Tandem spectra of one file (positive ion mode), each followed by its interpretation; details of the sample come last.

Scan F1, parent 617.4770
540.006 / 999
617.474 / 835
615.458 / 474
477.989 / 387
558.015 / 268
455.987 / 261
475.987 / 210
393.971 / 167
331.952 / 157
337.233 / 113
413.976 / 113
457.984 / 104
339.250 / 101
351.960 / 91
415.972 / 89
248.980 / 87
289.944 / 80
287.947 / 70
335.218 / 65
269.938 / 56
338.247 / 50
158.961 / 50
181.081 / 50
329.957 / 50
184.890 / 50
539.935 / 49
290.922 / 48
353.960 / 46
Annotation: Ion formula probably C36H66NaO6+. This scan alone may not settle the call. Some main peaks are unassigned, so the spectrum may be mixed. Elutes at 9.5 min.

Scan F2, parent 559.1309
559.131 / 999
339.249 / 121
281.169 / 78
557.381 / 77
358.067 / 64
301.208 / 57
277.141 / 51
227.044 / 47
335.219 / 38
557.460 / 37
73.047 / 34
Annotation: Likely siloxane background ion. This scan alone may not settle the call. Estimated probability 0.93. Elutes at 9.0 min.

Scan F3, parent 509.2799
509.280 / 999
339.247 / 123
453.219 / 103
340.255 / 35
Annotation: Ion formula probably C29H43NaO4P+. This ion alone may not settle the call. Elutes at 8.3 min.

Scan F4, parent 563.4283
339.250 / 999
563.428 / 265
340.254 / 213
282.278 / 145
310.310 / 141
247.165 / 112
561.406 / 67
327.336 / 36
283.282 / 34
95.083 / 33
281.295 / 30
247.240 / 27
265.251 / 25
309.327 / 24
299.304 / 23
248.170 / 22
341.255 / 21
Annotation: Ion formula probably C32H60NaO6+. Estimated probability 0.59. Elutes at 9.1 min.

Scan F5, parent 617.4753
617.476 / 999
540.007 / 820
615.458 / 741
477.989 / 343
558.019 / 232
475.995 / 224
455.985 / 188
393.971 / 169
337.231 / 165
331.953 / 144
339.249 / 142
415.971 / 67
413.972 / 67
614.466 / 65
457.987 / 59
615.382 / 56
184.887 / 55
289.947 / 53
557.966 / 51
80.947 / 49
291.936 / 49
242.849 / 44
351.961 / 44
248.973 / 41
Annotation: Ion formula probably C36H66NaO6+. This scan alone may not settle the call. Elutes at 9.5 min.

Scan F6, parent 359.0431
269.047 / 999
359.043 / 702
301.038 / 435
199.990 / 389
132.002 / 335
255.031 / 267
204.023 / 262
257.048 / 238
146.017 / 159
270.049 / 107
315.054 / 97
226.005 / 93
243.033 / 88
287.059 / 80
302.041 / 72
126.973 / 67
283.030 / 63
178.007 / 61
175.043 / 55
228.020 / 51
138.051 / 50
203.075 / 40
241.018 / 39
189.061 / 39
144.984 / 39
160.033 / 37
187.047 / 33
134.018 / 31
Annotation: Tentative formulas, best first: C15H11N4O5S+ (score 0.20, explains 93%). Elutes at 0.3 min.

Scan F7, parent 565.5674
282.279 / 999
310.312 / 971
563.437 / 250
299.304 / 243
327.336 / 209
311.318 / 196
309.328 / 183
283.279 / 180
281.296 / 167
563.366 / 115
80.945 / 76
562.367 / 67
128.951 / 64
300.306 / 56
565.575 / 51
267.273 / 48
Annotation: Composition C36H73N2O2+; not identified further. This scan alone may not settle the call. Elutes at 9.4 min.

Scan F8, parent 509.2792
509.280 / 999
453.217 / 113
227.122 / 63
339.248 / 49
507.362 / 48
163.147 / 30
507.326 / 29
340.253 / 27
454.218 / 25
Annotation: Ion formula probably C29H43NaO4P+. This ion alone may not settle the call. Elutes at 8.3 min.

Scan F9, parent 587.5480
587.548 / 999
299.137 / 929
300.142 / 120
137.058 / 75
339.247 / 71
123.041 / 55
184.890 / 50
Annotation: Composition C36H72N2NaO2+; not identified further. This ion alone may not settle the call. Elutes at 9.6 min.

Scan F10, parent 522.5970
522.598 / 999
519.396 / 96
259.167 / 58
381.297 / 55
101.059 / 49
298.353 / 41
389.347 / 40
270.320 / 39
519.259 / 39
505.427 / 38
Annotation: Composition C36H76N+; not identified further. This scan alone may not settle the call. Elutes at 9.1 min.

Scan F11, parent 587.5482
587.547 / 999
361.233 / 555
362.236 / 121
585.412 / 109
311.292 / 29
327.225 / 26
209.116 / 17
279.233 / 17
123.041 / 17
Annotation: Composition C36H72N2NaO2+; not identified further. This ion alone may not settle the call. Elutes at 9.1 min.

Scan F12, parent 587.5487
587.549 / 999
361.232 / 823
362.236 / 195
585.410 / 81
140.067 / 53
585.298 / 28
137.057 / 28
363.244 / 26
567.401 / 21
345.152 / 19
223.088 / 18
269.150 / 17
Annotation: Composition C36H72N2NaO2+; not identified further. This ion alone may not settle the call. Some main peaks are unassigned, so the spectrum may be mixed. Elutes at 9.1 min.

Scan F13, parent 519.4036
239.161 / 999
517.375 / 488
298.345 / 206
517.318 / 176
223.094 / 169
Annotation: Ion formula probably C32H55O5+. Estimated probability 0.66. Elutes at 9.6 min.
Peak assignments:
  m/z 223.094 C12H15O4+
  m/z 239.161 C14H23O3+

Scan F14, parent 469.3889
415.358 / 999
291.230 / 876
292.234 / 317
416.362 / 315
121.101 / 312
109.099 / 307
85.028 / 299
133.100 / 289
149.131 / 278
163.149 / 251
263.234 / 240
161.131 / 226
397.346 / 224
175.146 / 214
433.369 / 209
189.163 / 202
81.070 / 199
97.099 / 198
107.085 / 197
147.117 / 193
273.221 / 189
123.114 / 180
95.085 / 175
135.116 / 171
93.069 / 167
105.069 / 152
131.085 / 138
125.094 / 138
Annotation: Ion formula probably C28H53O5+. Estimated probability 0.71. Elutes at 9.0 min.
Peak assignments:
  m/z 81.070 C6H9+
  m/z 85.028 C4H5O2+
  m/z 93.069 C7H9+
  m/z 95.085 C7H11+
  m/z 97.099 C7H13+
  m/z 105.069 C8H9+
  m/z 107.085 C8H11+
  m/z 109.099 C8H13+
  m/z 121.101 C9H13+
  m/z 125.094 C8H13O+
  m/z 131.085 C10H11+
  m/z 133.100 C10H13+
  m/z 135.116 C10H15+
  m/z 147.117 C11H15+
  m/z 149.131 C11H17+
  m/z 161.131 C12H17+
  m/z 175.146 C13H19+
  m/z 189.163 C14H21+
  m/z 263.234 C18H31O+
  m/z 397.346 C28H45O+ loss of H8O4

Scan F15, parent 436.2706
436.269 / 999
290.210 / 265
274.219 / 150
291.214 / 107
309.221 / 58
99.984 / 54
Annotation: Ion C24H38NO6+, likely [M+H]+ of C24H37NO6; structure open. This scan alone may not settle the call. Estimated probability 0.70. Elutes at 4.9 min.
Peak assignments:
  m/z 290.210 C18H28NO2+ loss of C6H10O4
  m/z 309.221 C22H29O+ loss of C2H9NO5
  m/z 436.269 precursor

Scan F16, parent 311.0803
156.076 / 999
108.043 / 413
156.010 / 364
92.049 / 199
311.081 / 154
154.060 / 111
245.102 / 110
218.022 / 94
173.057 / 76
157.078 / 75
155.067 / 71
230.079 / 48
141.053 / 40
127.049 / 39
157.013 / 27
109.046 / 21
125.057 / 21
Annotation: Likely Sulfadimethoxine, COc1cc(NS(=O)(=O)c2ccc(N)cc2)nc(OC)n1 (C12H14N4O4S, [M+H]+). Class: Benzene and substituted derivatives. Estimated probability 0.79. Elutes at 4.5 min.
Chance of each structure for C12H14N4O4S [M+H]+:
  Sulfadimethoxine, COc1cc(NS(=O)(=O)c2ccc(N)cc2)nc(OC)n1 0.79
  sulphamoprine, COc1cc(OC)nc(NS(=O)(=O)c2ccc(N)cc2)n1 0.09
  Sulfadoxine, COc1ncnc(NS(=O)(=O)c2ccc(N)cc2)c1OC 0.05
  something else 0.07
Peak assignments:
  m/z 92.049 C6H6N+ from *c1ccc(N)cc1
  m/z 108.043 C6H6NO+
  m/z 141.053 C7H9O3+ loss of C5H6N4OS
  m/z 154.060 C6H8N3O2+ from *Nc1cc(OC)nc(OC)n1
  m/z 156.010 C6H6NO2S+ from *S(=O)(=O)c1ccc(N)cc1
  m/z 156.076 C6H10N3O2+ from *Nc1cc(OC)nc(OC)n1
  m/z 218.022 C6H8N3O4S+ from *S(=O)(=O)Nc1cc(OC)nc(OC)n1
  m/z 245.102 C12H13N4O2+ loss of H2O2S
  m/z 311.081 precursor

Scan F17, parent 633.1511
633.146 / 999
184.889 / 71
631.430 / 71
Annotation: Likely siloxane background ion. This scan alone may not settle the call. Estimated probability 0.93. Elutes at 9.6 min.

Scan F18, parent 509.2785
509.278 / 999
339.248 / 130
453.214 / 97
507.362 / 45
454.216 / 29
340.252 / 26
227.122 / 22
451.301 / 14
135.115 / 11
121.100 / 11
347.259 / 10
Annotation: Ion formula probably C29H43NaO4P+. This ion alone may not settle the call. Elutes at 8.3 min.

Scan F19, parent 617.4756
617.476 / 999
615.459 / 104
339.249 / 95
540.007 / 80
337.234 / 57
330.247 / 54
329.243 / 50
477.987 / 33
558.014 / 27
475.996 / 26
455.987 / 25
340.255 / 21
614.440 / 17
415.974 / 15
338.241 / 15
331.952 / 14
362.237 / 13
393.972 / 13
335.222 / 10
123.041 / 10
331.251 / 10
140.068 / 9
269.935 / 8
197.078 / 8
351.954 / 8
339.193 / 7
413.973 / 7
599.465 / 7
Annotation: Ion formula probably C36H66NaO6+. Elutes at 9.6 min.

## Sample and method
Species: Homo sapiens
Acquired on: maXis
Preparation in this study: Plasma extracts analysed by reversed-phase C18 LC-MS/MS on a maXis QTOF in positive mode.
Material: blood plasma
Method: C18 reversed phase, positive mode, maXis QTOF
Project: ONR - Human-Plasma - QTOF
MassIVE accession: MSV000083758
